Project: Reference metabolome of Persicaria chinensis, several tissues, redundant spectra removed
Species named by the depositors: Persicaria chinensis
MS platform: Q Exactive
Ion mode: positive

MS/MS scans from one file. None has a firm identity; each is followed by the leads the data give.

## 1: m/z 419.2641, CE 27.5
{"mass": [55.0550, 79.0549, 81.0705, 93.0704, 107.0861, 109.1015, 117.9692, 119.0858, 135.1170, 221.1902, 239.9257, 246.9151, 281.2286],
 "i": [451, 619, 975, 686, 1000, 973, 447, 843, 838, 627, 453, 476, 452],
 "ion": ["C4H7+", "C6H7+", "C6H9+", "C7H9+", "C8H11+", "C8H13+", "", "C9H11+", "C10H15+", "C15H25O+", "", "", ""]}
Result: Ion formula probably C21H39O8+.
Structure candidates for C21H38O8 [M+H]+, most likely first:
- C=CC(C)(O)CCC=C(C)CCC(OC1OC(CO)C(O)C(O)C1O)C(C)(C)O 0.25
- C=CC(C)(O)CCC=C(C)CCC(O)C(C)(C)OC1OC(CO)C(O)C(O)C1O 0.08
- C=CC(C)(O)CCC(C)=CCCC(O)C(C)(C)OC1OC(CO)C(O)C(O)C1O 0.05
- C=CC(C)(CCC=C(C)CCC(O)C(C)(C)O)OC1OC(CO)C(O)C(O)C1O 0.04
- none of these 0.58

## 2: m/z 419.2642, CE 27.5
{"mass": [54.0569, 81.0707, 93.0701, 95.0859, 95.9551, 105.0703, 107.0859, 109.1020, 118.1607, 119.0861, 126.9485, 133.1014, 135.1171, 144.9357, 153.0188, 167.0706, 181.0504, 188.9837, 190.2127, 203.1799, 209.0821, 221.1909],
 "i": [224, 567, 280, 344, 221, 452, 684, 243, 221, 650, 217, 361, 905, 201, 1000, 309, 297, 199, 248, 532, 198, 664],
 "ion": ["", "C6H9+", "C7H9+", "C7H11+", "", "C8H9+", "C8H11+", "C8H13+", "", "C9H11+", "", "C10H13+", "C10H15+", "", "C7H5O4+", "C9H11O3+", "C9H9O4+", "", "", "C15H23+", "C11H13O4+", "C15H25O+"]}
Result: Ion formula probably C21H39O8+.
Structure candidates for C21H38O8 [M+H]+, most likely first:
- C=CC(C)(O)CCC=C(C)CCC(O)C(C)(C)OC1OC(CO)C(O)C(O)C1O 0.11
- C=CC(C)(O)CCC=C(C)CCC(OC1OC(CO)C(O)C(O)C1O)C(C)(C)O 0.05
- C=CC(C)(O)CCC(C)=CCCC(O)C(C)(C)OC1OC(CO)C(O)C(O)C1O 0.04
- none of these 0.80

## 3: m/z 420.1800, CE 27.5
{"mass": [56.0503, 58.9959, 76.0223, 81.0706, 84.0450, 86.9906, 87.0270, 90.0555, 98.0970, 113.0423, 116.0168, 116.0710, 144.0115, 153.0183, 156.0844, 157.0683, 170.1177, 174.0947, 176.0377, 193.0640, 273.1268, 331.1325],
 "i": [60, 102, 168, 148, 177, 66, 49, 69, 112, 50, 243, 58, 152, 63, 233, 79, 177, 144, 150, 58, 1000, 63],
 "ion": ["C3H6N+", "C2H3S+", "C2H6NS+", "C6H9+", "C4H6NO+", "C3H3OS+", "C4H7S+", "C3H8NO2+", "C6H12N+", "C6H9S+", "C4H6NOS+", "C5H10NO2+", "C5H6NO2S+", "C7H5O4+", "C8H14NS+", "C8H13OS+", "C9H16NO2+", "C8H16NOS+", "C6H10NO3S+", "C6H13N2O3S+", "C12H21N2O3S+", "C14H23N2O5S+ loss of C3H7NO2"]}
Result: Likely formula C17H29N3O7S ([M+H]+, ion C17H30N3O7S+). Likely class: Carboxylic acids and derivatives.
